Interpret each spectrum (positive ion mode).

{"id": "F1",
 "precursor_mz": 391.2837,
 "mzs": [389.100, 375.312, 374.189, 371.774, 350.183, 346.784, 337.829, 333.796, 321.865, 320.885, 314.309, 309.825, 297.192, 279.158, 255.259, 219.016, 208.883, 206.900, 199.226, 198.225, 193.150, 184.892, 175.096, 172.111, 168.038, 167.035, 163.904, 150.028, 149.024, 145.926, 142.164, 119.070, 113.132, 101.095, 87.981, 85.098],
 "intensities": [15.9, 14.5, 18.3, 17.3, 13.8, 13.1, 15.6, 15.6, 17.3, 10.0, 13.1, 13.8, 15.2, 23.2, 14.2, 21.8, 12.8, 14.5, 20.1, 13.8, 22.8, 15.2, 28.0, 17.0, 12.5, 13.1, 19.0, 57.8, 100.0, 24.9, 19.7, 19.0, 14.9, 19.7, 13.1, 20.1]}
Best ion formula, uncertain: C24H39O4+. Some main peaks are unassigned, so the spectrum may be mixed. Elutes at 8.7 min.

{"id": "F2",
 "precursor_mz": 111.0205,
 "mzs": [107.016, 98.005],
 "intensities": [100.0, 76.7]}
Best ion formula, uncertain: C2H8O3P+. A better scan would help confirm this. Elutes at 9.8 min.

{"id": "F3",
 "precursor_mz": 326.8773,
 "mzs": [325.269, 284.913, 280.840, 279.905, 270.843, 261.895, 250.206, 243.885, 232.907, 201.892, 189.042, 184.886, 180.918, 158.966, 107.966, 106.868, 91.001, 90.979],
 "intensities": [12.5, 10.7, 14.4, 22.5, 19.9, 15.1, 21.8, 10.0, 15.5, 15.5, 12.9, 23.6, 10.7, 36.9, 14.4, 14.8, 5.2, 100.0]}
Likely inorganic or metal-containing ion. A better scan would help confirm this. Confidence 0.78. Elutes at 9.5 min.

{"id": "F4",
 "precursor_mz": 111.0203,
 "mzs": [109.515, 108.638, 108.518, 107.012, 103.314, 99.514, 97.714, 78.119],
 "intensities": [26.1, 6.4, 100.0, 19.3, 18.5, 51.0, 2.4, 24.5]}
Best ion formula, uncertain: C2H8O3P+. A better scan would help confirm this. Some main peaks are unassigned, so the spectrum may be mixed. Elutes at 9.3 min.

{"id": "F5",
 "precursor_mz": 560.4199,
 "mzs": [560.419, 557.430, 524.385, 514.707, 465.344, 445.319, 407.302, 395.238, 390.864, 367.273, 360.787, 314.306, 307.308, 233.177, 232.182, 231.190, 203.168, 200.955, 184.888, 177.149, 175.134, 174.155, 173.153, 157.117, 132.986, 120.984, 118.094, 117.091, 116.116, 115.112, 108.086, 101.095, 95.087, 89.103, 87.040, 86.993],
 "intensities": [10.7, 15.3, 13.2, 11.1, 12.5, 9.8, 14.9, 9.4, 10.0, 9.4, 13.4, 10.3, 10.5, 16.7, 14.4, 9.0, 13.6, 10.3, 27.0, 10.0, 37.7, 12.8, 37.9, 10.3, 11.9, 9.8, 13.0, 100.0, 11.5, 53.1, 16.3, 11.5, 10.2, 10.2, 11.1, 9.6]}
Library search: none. No confident formula. Elutes at 8.9 min.

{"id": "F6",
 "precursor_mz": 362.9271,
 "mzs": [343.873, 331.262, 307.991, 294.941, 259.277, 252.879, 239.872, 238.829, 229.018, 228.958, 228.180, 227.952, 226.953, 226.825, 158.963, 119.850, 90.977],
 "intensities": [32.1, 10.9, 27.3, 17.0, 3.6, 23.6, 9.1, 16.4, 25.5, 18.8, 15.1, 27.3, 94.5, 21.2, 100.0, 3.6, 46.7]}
Likely inorganic or metal-containing ion. Confidence 0.80. Elutes at 9.9 min.

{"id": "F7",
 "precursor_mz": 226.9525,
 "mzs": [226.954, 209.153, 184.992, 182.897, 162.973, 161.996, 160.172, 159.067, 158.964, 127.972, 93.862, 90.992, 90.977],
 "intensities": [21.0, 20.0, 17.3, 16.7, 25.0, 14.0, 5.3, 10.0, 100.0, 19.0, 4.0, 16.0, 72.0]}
Reads as salt cluster ion (C3HO4F3Na3+). A better scan would help confirm this. Confidence 0.95. Elutes at 9.5 min.

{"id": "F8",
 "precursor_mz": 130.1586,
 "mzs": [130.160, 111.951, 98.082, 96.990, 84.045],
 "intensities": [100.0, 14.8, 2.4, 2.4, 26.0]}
Best ion formula, uncertain: C8H20N+. Elutes at 9.8 min.

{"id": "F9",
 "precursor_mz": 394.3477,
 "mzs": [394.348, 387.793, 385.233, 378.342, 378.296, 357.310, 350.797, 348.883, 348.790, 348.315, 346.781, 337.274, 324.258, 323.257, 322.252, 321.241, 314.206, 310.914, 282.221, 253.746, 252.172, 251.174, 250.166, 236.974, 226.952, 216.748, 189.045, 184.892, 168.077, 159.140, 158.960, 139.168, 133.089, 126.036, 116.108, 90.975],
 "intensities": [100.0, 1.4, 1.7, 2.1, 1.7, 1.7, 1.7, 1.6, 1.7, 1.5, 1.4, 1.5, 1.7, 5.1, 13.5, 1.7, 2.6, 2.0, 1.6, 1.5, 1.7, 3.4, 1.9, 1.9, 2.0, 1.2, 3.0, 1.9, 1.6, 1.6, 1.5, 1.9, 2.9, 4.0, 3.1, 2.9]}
[M+H]+ of C28H43N; a weak lead is DODPA, CC(C)(C)CC(C)(C)c1ccc(Nc2ccc(C(C)(C)CC(C)(C)C)cc2)cc1 or something close to it. Elutes at 9.4 min.

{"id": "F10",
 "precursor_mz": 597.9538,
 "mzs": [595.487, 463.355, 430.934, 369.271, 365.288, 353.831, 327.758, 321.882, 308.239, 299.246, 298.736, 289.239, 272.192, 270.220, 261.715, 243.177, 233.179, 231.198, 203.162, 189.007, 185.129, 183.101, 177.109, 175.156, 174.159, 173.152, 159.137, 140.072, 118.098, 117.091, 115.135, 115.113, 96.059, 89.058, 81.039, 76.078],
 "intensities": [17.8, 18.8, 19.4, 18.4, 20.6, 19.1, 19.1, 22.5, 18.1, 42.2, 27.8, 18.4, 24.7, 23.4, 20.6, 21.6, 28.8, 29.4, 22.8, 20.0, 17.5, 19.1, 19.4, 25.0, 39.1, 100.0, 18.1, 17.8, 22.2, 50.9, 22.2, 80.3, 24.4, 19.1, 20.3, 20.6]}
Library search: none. No confident formula. Fragments with one fitting formula: 174.159 C8H20N3O+, 140.072 C7H10NO2+, 118.098 C4H12N3O+. Elutes at 9.0 min.

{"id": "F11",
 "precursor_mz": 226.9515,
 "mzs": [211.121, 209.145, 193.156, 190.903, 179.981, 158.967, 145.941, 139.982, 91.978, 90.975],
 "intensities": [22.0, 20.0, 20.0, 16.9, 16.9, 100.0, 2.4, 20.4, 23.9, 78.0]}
Likely inorganic or metal-containing ion. Confidence 0.80. Elutes at 9.0 min.

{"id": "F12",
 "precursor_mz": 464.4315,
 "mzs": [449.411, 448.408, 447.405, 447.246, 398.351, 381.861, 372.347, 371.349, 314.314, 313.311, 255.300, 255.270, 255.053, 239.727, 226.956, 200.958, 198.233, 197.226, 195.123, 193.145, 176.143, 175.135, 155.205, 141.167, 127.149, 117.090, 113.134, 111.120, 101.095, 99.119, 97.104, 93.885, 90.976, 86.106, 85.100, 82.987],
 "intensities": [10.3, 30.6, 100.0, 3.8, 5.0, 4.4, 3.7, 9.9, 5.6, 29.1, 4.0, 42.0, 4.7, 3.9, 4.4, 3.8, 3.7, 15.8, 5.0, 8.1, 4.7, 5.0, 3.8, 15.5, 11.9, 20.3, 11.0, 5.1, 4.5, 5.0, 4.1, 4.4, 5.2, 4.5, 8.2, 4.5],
 "assignment": ["", "", "C26H55O5+ (loss of NH3)", "", "", "", "", "C23H47O3+ (loss of C3H11NO2)", "", "", "", "", "", "", "", "", "", "C14H29+", "C8H19O5+", "C9H21O4+", "C12H18N+", "", "", "", "C9H19+", "C6H13O2+", "", "", "C6H13O+", "", "", "", "", "", "C6H13+", ""]}
Ion C26H58NO5+, likely [M+NH4]+ of C26H54O5; structure open. Confidence 0.83. Elutes at 8.9 min.
Chance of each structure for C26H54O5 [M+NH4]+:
- CCCCCCCCCCCCCCOCC(C)OCC(C)OCC(C)OCC(C)O (in silico) 0.19
- something else 0.81

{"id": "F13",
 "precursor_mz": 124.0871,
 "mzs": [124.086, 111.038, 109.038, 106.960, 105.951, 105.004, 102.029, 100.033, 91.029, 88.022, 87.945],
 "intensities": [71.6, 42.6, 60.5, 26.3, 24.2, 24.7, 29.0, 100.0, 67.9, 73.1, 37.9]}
Best ion formula, uncertain: C6H10N3+. A better scan would help confirm this. Some main peaks are unassigned, so the spectrum may be mixed. Elutes at 10.0 min.

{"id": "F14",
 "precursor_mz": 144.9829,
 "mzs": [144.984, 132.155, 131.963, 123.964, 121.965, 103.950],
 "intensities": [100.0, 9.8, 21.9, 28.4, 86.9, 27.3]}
Likely inorganic or metal-containing ion. Confidence 0.80. Elutes at 9.3 min.

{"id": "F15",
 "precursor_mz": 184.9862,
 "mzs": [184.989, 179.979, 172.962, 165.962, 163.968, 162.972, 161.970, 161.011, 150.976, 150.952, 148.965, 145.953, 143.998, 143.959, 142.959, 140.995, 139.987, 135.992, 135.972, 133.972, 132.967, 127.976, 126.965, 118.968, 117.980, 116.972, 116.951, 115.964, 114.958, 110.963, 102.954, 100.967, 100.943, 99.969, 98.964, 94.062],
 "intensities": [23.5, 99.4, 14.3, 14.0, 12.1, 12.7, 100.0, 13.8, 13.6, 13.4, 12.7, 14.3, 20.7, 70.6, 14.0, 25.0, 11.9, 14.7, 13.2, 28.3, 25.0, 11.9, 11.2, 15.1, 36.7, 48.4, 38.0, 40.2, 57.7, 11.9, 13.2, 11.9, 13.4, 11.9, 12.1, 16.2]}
Likely inorganic or metal-containing ion. A better scan would help confirm this. Confidence 0.78. Elutes at 10.0 min.

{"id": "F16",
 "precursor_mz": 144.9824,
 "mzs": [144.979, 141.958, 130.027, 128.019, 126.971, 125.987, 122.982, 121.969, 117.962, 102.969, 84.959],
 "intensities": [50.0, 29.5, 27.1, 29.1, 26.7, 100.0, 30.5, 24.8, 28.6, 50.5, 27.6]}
Likely inorganic or metal-containing ion. A better scan would help confirm this. Confidence 0.72. Elutes at 10.0 min.

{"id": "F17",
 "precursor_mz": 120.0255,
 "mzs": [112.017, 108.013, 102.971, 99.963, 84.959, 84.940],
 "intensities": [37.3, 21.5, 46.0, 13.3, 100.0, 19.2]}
Likely inorganic or metal-containing ion. Confidence 0.80. Elutes at 10.0 min.

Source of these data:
Source: Homo sapiens
Acquired on: maXis
Sample: material: skin swab, Armpit; treatment: personal products resumed; clinical group: healthy; time: week 8; method: C18 positive ESI, maXis Q-TOF
Title: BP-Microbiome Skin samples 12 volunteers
